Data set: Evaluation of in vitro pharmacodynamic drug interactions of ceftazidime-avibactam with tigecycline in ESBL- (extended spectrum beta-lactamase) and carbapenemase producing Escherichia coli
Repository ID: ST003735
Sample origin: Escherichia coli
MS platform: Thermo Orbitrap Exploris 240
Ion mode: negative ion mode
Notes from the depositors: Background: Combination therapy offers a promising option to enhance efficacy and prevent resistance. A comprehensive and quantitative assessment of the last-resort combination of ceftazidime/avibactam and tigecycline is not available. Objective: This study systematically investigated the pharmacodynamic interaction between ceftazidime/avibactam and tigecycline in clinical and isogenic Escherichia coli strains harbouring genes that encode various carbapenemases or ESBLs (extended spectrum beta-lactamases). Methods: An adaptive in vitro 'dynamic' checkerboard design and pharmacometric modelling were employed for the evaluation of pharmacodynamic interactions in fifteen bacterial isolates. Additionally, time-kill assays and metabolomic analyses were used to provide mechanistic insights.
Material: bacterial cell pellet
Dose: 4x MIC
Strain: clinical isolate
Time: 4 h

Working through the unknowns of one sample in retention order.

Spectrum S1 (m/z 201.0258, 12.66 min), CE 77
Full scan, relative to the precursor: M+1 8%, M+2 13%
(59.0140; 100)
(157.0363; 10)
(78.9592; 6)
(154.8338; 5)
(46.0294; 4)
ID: Tentative formulas, best first: C5H13O4S2- (score 0.09, explains 50%). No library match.

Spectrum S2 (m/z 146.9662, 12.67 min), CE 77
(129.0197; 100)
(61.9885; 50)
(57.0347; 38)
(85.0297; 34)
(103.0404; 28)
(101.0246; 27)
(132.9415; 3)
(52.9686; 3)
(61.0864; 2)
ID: No formula scored well. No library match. The spectrum may be mixed.

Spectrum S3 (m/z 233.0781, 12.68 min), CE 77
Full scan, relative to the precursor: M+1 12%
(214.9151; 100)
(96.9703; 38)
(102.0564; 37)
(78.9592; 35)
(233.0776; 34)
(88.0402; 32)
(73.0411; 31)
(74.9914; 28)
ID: Likely formula C8H14N2O6 ([M-H]-, ion C8H13N2O6-).

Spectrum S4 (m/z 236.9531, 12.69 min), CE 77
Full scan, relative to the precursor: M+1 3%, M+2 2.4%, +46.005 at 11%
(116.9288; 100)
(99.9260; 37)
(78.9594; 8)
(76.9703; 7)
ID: Likely inorganic or metal-containing ion. A better scan would help confirm this. Confidence 0.78.

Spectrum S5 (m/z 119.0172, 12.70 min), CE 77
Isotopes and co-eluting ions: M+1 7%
(119.0172; 100) "C4H7O2S- (precursor)"
(76.9702; 67) "CHO2S- (loss of C3H6)"
(60.9753; 16) "CHOS- (loss of C3H6O)"
(59.9675; 11)
(70.0494; 5)
(40.9912; 5)
(77.9748; 5)
ID: Tentative composition C4H7O2S-. Class: Sulfonyls. Confidence 0.51.

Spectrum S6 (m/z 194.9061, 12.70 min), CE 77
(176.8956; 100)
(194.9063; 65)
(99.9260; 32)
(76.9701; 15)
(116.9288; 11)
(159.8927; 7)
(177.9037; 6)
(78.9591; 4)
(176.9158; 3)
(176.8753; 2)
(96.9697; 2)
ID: Likely inorganic or metal-containing ion. Confidence 0.80.

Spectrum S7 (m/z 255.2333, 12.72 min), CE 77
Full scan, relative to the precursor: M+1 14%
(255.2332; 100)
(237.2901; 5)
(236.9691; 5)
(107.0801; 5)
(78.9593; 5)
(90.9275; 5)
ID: Ion formula C16H31O2-; adduct and structure open.

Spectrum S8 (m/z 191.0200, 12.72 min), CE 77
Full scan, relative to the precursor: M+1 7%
(111.0090; 100) "C5H3O3- (loss of CH4O4)"
(87.0090; 66) "C3H3O3-"
(85.0298; 33) "C4H5O2-"
(131.1060; 15)
(187.0786; 15)
ID: Likely Citric acid, O=C(O)CC(O)(CC(=O)O)C(=O)O or a close isomer (C6H8O7, [M-H]-). Confidence 0.80.
Candidates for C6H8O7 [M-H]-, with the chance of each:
  0.48 Citric acid, O=C(O)CC(O)(CC(=O)O)C(=O)O
  0.11 2-(dioxiran-3-ylmethyl)-2-hydroxybutanedioic acid, O=C(O)CC(O)(CC1OO1)C(=O)O
  0.04 Glucaro-1,4-lactone, O=C1OC(C(O)C(=O)O)C(O)C1O
  0.37 not listed
